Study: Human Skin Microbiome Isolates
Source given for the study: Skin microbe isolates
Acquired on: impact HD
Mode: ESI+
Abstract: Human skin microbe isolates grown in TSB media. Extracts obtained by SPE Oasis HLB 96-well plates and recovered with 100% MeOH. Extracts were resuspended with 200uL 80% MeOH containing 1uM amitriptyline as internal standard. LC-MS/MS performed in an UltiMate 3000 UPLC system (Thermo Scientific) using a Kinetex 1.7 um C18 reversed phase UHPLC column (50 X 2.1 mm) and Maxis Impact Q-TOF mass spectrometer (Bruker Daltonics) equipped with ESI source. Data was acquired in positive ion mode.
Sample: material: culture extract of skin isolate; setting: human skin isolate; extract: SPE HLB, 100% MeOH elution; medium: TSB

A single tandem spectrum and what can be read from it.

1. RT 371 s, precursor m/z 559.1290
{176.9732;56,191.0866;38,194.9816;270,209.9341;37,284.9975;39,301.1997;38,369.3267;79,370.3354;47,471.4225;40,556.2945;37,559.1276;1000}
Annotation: Ion formula probably C26H25ClN6NaO3S+. This scan alone may not settle the call.
Ranked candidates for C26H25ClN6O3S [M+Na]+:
N#CCCN(C1CCCC1)S(=O)(=O)c1ccc(Nc2ncc3c(n2)-c2ccc(Cl)cc2NC(=O)C3)cc1: 8%
[C-]#[N+]CCN(C1CCCC1)S(=O)(=O)c1ccc(Nc2ncc3c(n2)-c2ccc(Cl)cc2NC(=O)C3)cc1: 3%
something else: 89%
